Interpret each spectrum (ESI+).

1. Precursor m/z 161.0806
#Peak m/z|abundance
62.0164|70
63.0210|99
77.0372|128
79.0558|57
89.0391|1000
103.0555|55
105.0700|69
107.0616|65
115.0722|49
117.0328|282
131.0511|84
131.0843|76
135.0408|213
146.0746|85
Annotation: [M+H]+ of C8H8N4, probably hydralazine, NN=c1[nH]ncc2ccccc12. (p = 0.87). Retention time: 166 s.
Candidates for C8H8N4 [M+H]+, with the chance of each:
hydralazine, NN=c1[nH]ncc2ccccc12: 87%
something else: 13%
Peak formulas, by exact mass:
63.0210 = C5H3+ (C3H6N4 lost)
77.0372 = C6H5+ phenyl
79.0558 = C6H7+ (C2H2N4 lost)
107.0616 = C6H7N2+ (C2H2N2 lost)

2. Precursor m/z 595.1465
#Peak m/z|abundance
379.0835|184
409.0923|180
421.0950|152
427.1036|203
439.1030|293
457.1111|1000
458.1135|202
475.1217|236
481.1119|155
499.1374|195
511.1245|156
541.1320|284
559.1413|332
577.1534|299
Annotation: Tentative composition C30H27O13+. This spectrum alone may not be enough to confirm it. (p = 0.60). Retention time: 257 s.
Candidates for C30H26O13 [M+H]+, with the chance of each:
Tiliroside, O=C(C=Cc1ccc(O)cc1)OCC1OC(Oc2c(-c3ccc(O)cc3)oc3cc(O)cc(O)c3c2=O)C(O)C(O)C1O: 21%
something else: 79%
Peak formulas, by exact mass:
409.0923 = C22H17O8+
427.1036 = C22H19O9+
439.1030 = C23H19O9+
457.1111 = C23H21O10+
475.1217 = C23H23O11+
481.1119 = C25H21O10+
499.1374 = C29H23O8+ (CH4O5 lost)
511.1245 = C26H23O11+ (C4H4O2 lost)
541.1320 = C27H25O12+ (C3H2O lost)

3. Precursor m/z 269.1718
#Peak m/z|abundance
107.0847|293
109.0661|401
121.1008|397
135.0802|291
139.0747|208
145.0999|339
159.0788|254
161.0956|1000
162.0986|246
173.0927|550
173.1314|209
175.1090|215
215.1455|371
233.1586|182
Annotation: Likely formula C15H24O4 ([M+H]+, ion C15H25O4+). Much of the strong signal is not assigned to this ion. Retention time: 161 s.

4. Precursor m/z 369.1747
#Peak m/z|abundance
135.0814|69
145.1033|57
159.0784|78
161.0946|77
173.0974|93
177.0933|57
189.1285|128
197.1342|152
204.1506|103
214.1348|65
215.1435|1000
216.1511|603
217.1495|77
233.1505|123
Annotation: Tentative composition C16H25N4O6+. This spectrum alone may not be enough to confirm it. (p = 0.64). Retention time: 606 s.
Peak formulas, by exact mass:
135.0814 = C9H11O+
173.0974 = C12H13O+
189.1285 = C13H17O+
214.1348 = C13H16N3+
233.1505 = C10H21N2O4+

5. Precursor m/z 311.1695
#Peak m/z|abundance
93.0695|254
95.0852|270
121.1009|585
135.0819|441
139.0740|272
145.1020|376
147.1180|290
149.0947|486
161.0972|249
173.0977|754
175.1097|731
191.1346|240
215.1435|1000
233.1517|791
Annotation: Tentative composition C14H23N4O4+. This spectrum alone may not be enough to confirm it. (p = 0.55). Retention time: 374 s.
Peak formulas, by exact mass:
93.0695 = C7H9+
95.0852 = C7H11+
135.0819 = C9H11O+
145.1020 = C11H13+
147.1180 = C11H15+
161.0972 = C11H13O+
173.0977 = C12H13O+

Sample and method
Organism: Eremophila scoparia
Instrument: micrOTOF-Q II
Sample: phylogenetic clade: h3; setting: eremean; material: leaf extract
Data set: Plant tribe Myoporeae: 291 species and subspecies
